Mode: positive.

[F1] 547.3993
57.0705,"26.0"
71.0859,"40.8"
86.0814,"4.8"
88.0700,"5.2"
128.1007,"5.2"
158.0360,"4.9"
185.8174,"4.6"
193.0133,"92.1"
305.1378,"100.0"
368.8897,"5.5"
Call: Likely formula C33H54O6 ([M+H]+, ion C33H55O6+). It comes off at 609 s.
Annotated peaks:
  57.0705: C4H9+
  71.0859: C5H11+
  193.0133: C9H5O5+
  305.1378: C17H21O5+
Ranked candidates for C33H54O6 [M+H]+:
  Tris(2-ethylhexyl)trimellitate, CCCCC(CC)COC(=O)c1ccc(C(=O)OCC(CC)CCCC)c(C(=O)OCC(CC)CCCC)c1, p=30%
  tris(6-methylheptyl) benzene-1,2,4-tricarboxylate, CC(C)CCCCCOC(=O)c1ccc(C(=O)OCCCCCC(C)C)c(C(=O)OCCCCCC(C)C)c1, p=12%
  trioctyl benzene-1,2,4-tricarboxylate, CCCCCCCCOC(=O)c1ccc(C(=O)OCCCCCCCC)c(C(=O)OCCCCCCCC)c1, p=11%
  tris(2-ethylhexyl) benzene-1,2,3-tricarboxylate, CCCCC(CC)COC(=O)c1cccc(C(=O)OCC(CC)CCCC)c1C(=O)OCC(CC)CCCC, p=4%
  tris(6-methylheptyl) benzene-1,2,3-tricarboxylate, CC(C)CCCCCOC(=O)c1cccc(C(=O)OCCCCCC(C)C)c1C(=O)OCCCCCC(C)C, p=4%
  none of these, p=39%

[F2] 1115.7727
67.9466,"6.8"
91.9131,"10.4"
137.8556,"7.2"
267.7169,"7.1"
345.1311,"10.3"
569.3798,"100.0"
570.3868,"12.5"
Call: Composition C66H108NaO12+; not identified further. This ion alone may not settle the call. Some main peaks are unassigned, so the spectrum may be mixed. It comes off at 610 s.

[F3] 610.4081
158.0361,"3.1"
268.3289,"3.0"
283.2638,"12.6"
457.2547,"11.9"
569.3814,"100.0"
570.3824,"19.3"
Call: Ion formula probably C35H57NNaO6+. This ion alone may not settle the call. It comes off at 610 s.
Annotated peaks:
  283.2638: C18H35O2+
  457.2547: C25H38NaO6+

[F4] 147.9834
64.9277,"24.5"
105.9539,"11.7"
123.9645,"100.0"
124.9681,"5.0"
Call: Likely inorganic or metal-containing ion. It comes off at 612 s.

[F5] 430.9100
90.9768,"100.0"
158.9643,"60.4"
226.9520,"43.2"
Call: Likely inorganic or metal-containing ion. It comes off at 613 s.

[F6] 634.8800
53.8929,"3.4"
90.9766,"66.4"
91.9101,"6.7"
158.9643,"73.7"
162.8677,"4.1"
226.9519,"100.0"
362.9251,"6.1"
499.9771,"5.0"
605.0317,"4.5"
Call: Likely inorganic or metal-containing ion. It comes off at 614 s.

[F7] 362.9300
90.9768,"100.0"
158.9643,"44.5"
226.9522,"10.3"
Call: Likely salt cluster ion: C2H9O10SNa6+. It comes off at 622 s.

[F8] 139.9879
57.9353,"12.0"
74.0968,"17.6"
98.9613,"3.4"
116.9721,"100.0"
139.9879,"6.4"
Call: Likely inorganic or metal-containing ion. It comes off at 623 s.

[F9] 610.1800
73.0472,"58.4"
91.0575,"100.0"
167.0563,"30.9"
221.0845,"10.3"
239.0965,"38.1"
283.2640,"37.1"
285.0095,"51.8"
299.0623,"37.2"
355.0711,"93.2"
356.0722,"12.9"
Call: Likely siloxane background ion. It comes off at 624 s.

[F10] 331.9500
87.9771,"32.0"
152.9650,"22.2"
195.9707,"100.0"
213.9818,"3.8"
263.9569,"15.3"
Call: Likely inorganic or metal-containing ion. It comes off at 627 s.

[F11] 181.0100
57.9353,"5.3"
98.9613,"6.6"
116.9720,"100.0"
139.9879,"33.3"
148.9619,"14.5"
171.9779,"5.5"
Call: Likely inorganic or metal-containing ion. It comes off at 628 s.

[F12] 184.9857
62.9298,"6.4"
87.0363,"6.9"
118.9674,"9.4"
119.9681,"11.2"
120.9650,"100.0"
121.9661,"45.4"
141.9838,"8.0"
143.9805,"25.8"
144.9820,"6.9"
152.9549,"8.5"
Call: Likely inorganic or metal-containing ion. It comes off at 630 s.

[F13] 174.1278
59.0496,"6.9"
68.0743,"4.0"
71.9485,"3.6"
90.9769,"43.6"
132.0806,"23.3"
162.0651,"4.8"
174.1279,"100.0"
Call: Composition C12H16N+; not identified further. This scan alone may not settle the call. It comes off at 631 s.

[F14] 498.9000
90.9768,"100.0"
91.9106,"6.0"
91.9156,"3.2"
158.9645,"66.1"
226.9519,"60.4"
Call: Likely salt cluster ion: C7H3O10F6Na6+. It comes off at 634 s.

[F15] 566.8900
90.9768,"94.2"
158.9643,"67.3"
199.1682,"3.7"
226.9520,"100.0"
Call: Likely inorganic or metal-containing ion. It comes off at 638 s.

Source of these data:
Mass spectrometer: Q Exactive
Run details: run type: blank
Data set: ONR Primary - Rat - fecal
Repository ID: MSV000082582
